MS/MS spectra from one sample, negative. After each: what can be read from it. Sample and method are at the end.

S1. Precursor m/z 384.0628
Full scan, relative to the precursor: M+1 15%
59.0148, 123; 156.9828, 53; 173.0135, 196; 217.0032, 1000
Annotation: Formula candidates: C12H20NO9P2- (score 0.52, explains 69%). If right, neutral C12H21NO9P2, [M-H]-. Assuming C12H20NO9P2-: assigned ions: 217.0032 C4H11O6P2-, 173.0135 C3H11O4P2-, 156.9828 C2H7O4P2-. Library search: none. Retention 231 s. Energy setting: 30.

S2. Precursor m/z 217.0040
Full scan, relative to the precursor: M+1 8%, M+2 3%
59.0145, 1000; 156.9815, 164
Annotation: Low-mass fragments fit 59.0145 C2H3O2-. Formula candidates: C4H11O6P2- (score 0.26, explains 69%); C5H5N4O4S- (score 0.23, explains 78%). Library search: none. Retention 256 s. Energy setting: 30.

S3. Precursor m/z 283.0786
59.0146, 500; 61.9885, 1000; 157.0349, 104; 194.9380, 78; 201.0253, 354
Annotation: Low-mass fragments fit 59.0146 C2H3O2-. Formula candidates: C9H19N2O4S2- (score 0.12, explains 80%). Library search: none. The spectrum may be mixed. Retention 233 s. Energy setting: 30.

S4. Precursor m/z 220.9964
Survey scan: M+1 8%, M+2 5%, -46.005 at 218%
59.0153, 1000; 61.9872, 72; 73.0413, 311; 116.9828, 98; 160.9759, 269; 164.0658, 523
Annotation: Neutral losses: C2H4O2 to 160.9759. Low-mass fragments fit 73.0413 C2H5N2O-. No formula scored well. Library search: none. Retention 252 s. Energy setting: 30.

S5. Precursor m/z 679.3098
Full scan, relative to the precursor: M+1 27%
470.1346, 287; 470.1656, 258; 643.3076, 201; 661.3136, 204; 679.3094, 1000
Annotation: Tentative composition C31H52O14P-. This ion alone may not settle the call. Retention 233 s. Energy setting: 30.

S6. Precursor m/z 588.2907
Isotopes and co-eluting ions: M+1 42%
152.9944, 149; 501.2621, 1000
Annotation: Likely the lipid PS 22:3 (C28H48NO10P, [M-H]-). This scan alone may not settle the call. Confidence 0.71. Retention 239 s. Energy setting: 30.
Annotated peaks: 501.2621 = C25H42O8P- (loss of C3H5NO2)

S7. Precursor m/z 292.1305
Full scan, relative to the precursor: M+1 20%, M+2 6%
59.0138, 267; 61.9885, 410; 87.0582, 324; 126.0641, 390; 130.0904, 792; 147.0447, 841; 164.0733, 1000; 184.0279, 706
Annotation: Tentative composition C14H18N3O4-. Retention 258 s. Energy setting: 30.

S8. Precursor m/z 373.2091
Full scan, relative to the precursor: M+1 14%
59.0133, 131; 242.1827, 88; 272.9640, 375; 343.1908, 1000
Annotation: Tentative composition C16H29N4O6-. This scan alone may not settle the call. Retention 250 s. Energy setting: 30.

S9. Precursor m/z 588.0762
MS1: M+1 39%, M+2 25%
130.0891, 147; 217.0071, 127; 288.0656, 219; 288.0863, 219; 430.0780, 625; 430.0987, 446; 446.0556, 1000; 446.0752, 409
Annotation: Formula candidates: C22H23NO16P- (score 0.19, explains 92%). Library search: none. Retention 258 s. Energy setting: 30.

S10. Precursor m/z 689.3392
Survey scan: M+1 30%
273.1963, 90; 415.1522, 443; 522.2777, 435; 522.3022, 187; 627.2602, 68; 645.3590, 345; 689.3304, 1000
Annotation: Formula candidates: C32H54N2O12P- (score 0.10, explains 91%). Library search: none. Retention 231 s. Energy setting: 30.

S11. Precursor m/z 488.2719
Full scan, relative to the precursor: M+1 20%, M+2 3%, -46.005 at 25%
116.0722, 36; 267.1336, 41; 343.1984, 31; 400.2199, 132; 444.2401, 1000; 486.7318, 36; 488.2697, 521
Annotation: Tentative composition C23H43N3O4PS-. This ion alone may not settle the call. Much of the strong signal is not assigned to this ion. Retention 244 s. Energy setting: 30.

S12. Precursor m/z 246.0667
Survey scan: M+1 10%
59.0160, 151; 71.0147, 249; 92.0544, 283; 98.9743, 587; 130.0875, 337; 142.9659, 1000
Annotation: Low-mass fragments fit 130.0875 C6H12NO2-, 71.0147 C3H3O2-. No formula scored well. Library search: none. Retention 256 s. Energy setting: 30.

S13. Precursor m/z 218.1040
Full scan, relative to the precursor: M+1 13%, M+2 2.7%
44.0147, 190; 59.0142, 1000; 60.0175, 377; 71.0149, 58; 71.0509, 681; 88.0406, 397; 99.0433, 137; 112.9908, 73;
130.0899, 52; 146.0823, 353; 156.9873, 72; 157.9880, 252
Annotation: The ion is C9H16NO5-. This scan alone may not settle the call. Confidence 0.96. Retention 258 s. Energy setting: 30.
Annotated peaks: 44.0147 = CH2NO- (loss of C8H14O4) | 59.0142 = C2H3O2- (loss of C7H13NO3) | 71.0509 = C4H7O- (loss of C5H9NO4) | 88.0406 = C3H6NO2- (loss of C6H10O3) | 146.0823 = C6H12NO3- (loss of C3H4O2)

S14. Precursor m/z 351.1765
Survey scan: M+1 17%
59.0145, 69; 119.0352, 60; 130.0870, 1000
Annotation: Tentative composition C14H27N2O8-. Confidence 0.52. Retention 259 s. Energy setting: 30.
Annotated peaks: 59.0145 = C2H3O2- | 119.0352 = C4H7O4- | 130.0870 = C6H12NO2-

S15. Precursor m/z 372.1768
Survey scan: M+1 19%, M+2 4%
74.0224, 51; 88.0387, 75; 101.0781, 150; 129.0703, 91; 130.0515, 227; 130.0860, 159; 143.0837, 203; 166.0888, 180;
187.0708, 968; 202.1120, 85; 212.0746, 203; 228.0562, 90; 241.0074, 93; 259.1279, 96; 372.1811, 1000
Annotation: Low-mass fragments fit 130.0515 C5H8NO3-, 129.0703 C10H9-. No formula scored well. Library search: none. Retention 257 s. Energy setting: 30.

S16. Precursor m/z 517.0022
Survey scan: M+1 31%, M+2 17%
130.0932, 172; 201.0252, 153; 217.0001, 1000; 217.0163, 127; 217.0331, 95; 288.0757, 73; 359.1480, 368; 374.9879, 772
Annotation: Likely metal adduct ion. Confidence 0.51. Retention 257 s. Energy setting: 30.

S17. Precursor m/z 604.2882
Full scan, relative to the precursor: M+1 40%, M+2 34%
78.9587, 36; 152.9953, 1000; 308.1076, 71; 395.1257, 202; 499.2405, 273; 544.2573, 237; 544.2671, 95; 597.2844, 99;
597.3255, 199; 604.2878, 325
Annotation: Tentative composition C28H47NO11P-. This ion alone may not settle the call. Confidence 0.60. Retention 234 s. Energy setting: 30.
Annotated peaks: 152.9953 = C3H6O5P- | 308.1076 = C22H14NO- | 544.2671 = C26H43NO9P- (loss of C2H4O2) | 604.2878 = C28H47NO11P- precursor

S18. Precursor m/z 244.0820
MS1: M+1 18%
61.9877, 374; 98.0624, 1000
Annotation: The ion is C10H14NO6-. This scan alone may not settle the call. Retention 253 s. Energy setting: 30.

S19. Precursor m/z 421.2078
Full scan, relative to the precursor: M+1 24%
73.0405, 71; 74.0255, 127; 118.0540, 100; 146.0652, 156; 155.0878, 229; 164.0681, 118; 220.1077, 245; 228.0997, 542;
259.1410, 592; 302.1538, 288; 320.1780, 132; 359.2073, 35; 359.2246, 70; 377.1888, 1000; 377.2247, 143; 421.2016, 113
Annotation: Low-mass fragments fit 74.0255 C2H4NO2-, 73.0405 C2H5N2O-. No formula scored well. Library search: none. Retention 242 s. Energy setting: 30.

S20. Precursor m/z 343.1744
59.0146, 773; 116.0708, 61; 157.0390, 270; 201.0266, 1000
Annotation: Low-mass fragments fit 116.0708 C5H10NO2-, 59.0146 C2H3O2-. No formula scored well. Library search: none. The spectrum may be mixed. Retention 255 s. Energy setting: 30.

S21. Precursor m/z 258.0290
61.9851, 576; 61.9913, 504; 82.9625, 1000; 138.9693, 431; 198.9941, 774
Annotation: Tentative composition C6H12NO8S-. Much of the strong signal is not assigned to this ion. The spectrum may be mixed. Retention 234 s. Energy setting: 30.

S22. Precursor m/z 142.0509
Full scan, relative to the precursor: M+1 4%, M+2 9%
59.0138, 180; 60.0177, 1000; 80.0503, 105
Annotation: Ion C6H8NO3-, likely [M-H]- of C6H9NO3; structure open. Much of the strong signal is not assigned to this ion. Retention 257 s. Energy setting: 30.

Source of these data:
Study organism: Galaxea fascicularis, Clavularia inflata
Mass spectrometer: ABI Sciex 6600 TripleTOF
Study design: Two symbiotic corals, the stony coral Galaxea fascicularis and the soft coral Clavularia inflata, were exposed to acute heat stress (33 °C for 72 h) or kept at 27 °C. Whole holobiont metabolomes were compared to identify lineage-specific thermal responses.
Treatment: control (27 °C)
Method: HILIC, negative mode
Time: 72 h
Material: whole coral holobiont
Dataset: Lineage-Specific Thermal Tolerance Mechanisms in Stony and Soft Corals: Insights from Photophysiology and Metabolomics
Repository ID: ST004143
